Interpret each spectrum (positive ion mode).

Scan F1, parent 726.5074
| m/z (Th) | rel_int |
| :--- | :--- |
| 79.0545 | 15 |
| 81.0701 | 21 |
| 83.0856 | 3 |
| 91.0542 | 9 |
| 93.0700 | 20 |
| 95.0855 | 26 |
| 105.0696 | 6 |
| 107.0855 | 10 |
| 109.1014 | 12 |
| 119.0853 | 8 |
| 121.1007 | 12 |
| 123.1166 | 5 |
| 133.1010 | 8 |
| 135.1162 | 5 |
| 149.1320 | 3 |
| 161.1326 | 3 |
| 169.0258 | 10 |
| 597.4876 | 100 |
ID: Tentatively CCC=CCC=CCC=CCCCCCCCC(=O)OC(COC(=O)CCCCCCCC=CCC=CCCCCC)COP(=O)(O)OC or a related isomer (C40H69O8P, [M+NH4]+). Likely class: Glycerophospholipids. Observed at 305 s.
Peak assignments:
- 79.0545 C6H7+
- 81.0701 C6H9+
- 91.0542 C7H7+
- 93.0700 C7H9+
- 95.0855 C7H11+
- 105.0696 C8H9+
- 107.0855 C8H11+
- 109.1014 C8H13+
- 119.0853 C9H11+
- 121.1007 C9H13+
- 123.1166 C9H15+
- 133.1010 C10H13+
- 135.1162 C10H15+
- 169.0258 C4H10O5P+
Ranked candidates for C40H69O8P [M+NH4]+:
- CCC=CCC=CCC=CCCCCCCCC(=O)OC(COC(=O)CCCCCCCC=CCC=CCCCCC)COP(=O)(O)OC, p=0.66
- CCC=CCC=CCC=CCCCCCCCCCC(=O)OC(COC(=O)CCCCCCCC=CCC=CCCC)COP(=O)(O)OC, p=0.04
- other, p=0.30

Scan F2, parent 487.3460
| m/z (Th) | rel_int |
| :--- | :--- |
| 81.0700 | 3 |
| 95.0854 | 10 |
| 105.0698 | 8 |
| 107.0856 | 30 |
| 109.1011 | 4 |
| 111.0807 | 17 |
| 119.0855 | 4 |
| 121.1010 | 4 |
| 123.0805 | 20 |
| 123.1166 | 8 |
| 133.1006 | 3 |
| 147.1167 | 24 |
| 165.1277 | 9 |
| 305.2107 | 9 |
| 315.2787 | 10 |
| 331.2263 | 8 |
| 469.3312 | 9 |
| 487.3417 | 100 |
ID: Low-mass fragments fit 165.1277 C11H17O+, 147.1167 C11H15+, 133.1006 C10H13+, 123.1166 C9H15+, 123.0805 C8H11O+, 121.1010 C9H13+, 119.0855 C9H11+, 111.0807 C7H11O+, 109.1011 C8H13+, 107.0856 C8H11+, 105.0698 C8H9+, 95.0854 C7H11+, 81.0700 C6H9+. Observed at 306 s.

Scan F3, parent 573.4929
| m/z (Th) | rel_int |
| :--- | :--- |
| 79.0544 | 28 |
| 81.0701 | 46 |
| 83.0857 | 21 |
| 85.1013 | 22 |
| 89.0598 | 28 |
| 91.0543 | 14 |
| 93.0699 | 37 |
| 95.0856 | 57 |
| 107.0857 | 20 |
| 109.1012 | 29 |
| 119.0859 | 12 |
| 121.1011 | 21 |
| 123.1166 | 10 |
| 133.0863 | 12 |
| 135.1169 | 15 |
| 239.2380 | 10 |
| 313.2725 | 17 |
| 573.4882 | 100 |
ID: Low-mass fragments fit 135.1169 C10H15+, 133.0863 C6H13O3+, 123.1166 C9H15+, 121.1011 C9H13+, 119.0859 C9H11+, 109.1012 C8H13+, 107.0857 C8H11+, 95.0856 C7H11+, 93.0699 C7H9+, 91.0543 C7H7+, 89.0598 C4H9O2+, 85.1013 C6H13+, 83.0857 C6H11+, 81.0701 C6H9+, 79.0544 C6H7+. Often a marker: 133.0863 (polyethylene glycol unit), 91.0543 (benzyl or tropylium), 89.0598 (polyethylene glycol unit); isomers are possible. Observed at 309 s.

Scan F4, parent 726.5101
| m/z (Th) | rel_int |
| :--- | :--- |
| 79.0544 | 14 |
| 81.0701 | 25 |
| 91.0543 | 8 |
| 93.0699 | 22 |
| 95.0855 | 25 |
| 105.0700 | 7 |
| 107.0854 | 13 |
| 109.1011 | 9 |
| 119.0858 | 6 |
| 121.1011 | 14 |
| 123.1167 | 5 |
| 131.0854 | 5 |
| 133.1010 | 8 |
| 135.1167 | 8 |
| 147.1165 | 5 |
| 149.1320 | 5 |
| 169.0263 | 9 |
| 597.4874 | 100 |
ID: Tentatively CCC=CCC=CCC=CCCCCCCCC(=O)OC(COC(=O)CCCCCCCC=CCC=CCCCCC)COP(=O)(O)OC or a related isomer (C40H69O8P, [M+NH4]+). Observed at 310 s.
Peak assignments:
- 79.0544 C6H7+
- 81.0701 C6H9+
- 91.0543 C7H7+
- 93.0699 C7H9+
- 95.0855 C7H11+
- 105.0700 C8H9+
- 107.0854 C8H11+
- 109.1011 C8H13+
- 119.0858 C9H11+
- 121.1011 C9H13+
- 123.1167 C9H15+
- 131.0854 C10H11+
- 133.1010 C10H13+
- 135.1167 C10H15+
- 147.1165 C11H15+
- 149.1320 C11H17+
- 169.0263 C4H10O5P+
Ranked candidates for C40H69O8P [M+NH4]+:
- CCC=CCC=CCC=CCCCCCCCC(=O)OC(COC(=O)CCCCCCCC=CCC=CCCCCC)COP(=O)(O)OC, p=0.66
- CCC=CCC=CCC=CCCCCCCCCCC(=O)OC(COC(=O)CCCCCCCC=CCC=CCCC)COP(=O)(O)OC, p=0.04
- other, p=0.30

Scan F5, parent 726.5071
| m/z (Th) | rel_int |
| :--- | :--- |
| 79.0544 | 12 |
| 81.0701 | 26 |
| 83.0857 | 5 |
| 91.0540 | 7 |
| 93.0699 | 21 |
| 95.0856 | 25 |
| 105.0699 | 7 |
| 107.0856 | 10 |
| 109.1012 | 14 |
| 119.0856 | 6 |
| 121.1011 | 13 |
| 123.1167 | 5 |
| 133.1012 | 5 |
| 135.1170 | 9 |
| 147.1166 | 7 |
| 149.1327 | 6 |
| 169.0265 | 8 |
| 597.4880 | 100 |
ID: Tentatively CCC=CCC=CCC=CCCCCCCCC(=O)OC(COC(=O)CCCCCCCC=CCC=CCCCCC)COP(=O)(O)OC or a related isomer (C40H69O8P, [M+NH4]+). Likely class: Glycerophospholipids. Observed at 310 s.
Peak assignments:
- 79.0544 C6H7+
- 81.0701 C6H9+
- 83.0857 C6H11+
- 91.0540 C7H7+
- 93.0699 C7H9+
- 95.0856 C7H11+
- 105.0699 C8H9+
- 107.0856 C8H11+
- 109.1012 C8H13+
- 119.0856 C9H11+
- 121.1011 C9H13+
- 123.1167 C9H15+
- 133.1012 C10H13+
- 135.1170 C10H15+
- 147.1166 C11H15+
- 149.1327 C11H17+
- 169.0265 C4H10O5P+
Ranked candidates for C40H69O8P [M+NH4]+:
- CCC=CCC=CCC=CCCCCCCCC(=O)OC(COC(=O)CCCCCCCC=CCC=CCCCCC)COP(=O)(O)OC, p=0.66
- CCC=CCC=CCC=CCCCCCCCCCC(=O)OC(COC(=O)CCCCCCCC=CCC=CCCC)COP(=O)(O)OC, p=0.04
- other, p=0.30

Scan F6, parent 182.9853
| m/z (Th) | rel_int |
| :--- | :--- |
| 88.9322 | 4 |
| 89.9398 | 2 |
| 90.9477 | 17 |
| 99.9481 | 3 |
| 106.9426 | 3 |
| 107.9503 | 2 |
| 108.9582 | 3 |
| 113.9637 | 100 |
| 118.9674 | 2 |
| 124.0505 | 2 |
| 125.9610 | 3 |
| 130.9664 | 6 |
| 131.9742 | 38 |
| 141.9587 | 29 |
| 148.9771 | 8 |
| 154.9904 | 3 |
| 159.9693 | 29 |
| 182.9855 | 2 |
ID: Likely inorganic or metal-containing ion. Observed at 314 s.

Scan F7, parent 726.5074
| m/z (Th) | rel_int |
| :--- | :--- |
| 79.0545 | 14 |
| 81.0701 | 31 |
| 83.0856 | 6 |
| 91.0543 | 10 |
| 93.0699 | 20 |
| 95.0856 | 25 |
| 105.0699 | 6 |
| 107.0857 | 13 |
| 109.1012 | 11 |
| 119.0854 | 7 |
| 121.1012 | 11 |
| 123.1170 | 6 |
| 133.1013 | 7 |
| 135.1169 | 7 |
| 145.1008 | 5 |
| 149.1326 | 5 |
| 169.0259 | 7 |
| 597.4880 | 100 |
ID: Tentatively CCC=CCC=CCC=CCCCCCCCC(=O)OC(COC(=O)CCCCCCCC=CCC=CCCCCC)COP(=O)(O)OC or a related isomer (C40H69O8P, [M+NH4]+). Likely class: Glycerophospholipids. Observed at 316 s.
Peak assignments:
- 79.0545 C6H7+
- 81.0701 C6H9+
- 83.0856 C6H11+
- 91.0543 C7H7+
- 93.0699 C7H9+
- 95.0856 C7H11+
- 105.0699 C8H9+
- 107.0857 C8H11+
- 109.1012 C8H13+
- 119.0854 C9H11+
- 121.1012 C9H13+
- 123.1170 C9H15+
- 133.1013 C10H13+
- 135.1169 C10H15+
- 145.1008 C11H13+
- 149.1326 C11H17+
- 169.0259 C4H10O5P+
Ranked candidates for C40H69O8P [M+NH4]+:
- CCC=CCC=CCC=CCCCCCCCC(=O)OC(COC(=O)CCCCCCCC=CCC=CCCCCC)COP(=O)(O)OC, p=0.66
- CCC=CCC=CCC=CCCCCCCCCCC(=O)OC(COC(=O)CCCCCCCC=CCC=CCCC)COP(=O)(O)OC, p=0.04
- other, p=0.30

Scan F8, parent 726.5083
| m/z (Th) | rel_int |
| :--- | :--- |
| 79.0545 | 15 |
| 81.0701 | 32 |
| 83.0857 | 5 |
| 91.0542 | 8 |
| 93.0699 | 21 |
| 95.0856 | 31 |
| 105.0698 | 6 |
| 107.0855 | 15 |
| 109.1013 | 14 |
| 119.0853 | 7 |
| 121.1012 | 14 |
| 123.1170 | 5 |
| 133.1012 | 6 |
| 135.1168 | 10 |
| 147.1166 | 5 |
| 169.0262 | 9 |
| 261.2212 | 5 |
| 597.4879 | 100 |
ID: Tentatively CCC=CCC=CCC=CCCCCCCCC(=O)OC(COC(=O)CCCCCCCC=CCC=CCCCCC)COP(=O)(O)OC or a related isomer (C40H69O8P, [M+NH4]+). Likely class: Glycerophospholipids. Observed at 322 s.
Peak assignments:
- 79.0545 C6H7+
- 81.0701 C6H9+
- 83.0857 C6H11+
- 91.0542 C7H7+
- 93.0699 C7H9+
- 95.0856 C7H11+
- 105.0698 C8H9+
- 107.0855 C8H11+
- 109.1013 C8H13+
- 119.0853 C9H11+
- 121.1012 C9H13+
- 123.1170 C9H15+
- 133.1012 C10H13+
- 135.1168 C10H15+
- 147.1166 C11H15+
- 169.0262 C4H10O5P+
- 261.2212 C18H29O+
Ranked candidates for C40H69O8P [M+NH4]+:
- CCC=CCC=CCC=CCCCCCCCC(=O)OC(COC(=O)CCCCCCCC=CCC=CCCCCC)COP(=O)(O)OC, p=0.66
- CCC=CCC=CCC=CCCCCCCCCCC(=O)OC(COC(=O)CCCCCCCC=CCC=CCCC)COP(=O)(O)OC, p=0.04
- other, p=0.30

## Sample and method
Sample origin: Cucumis melo and Bacillus subtilis
Mass spectrometer: Q Exactive
Preparation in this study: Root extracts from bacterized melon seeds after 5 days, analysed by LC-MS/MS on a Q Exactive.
This injection: setting: root position: inicio; strain: FZB42; material: seed root; time: 5 days
Project: Bacterized roots 3
Keywords: bacterial interactions
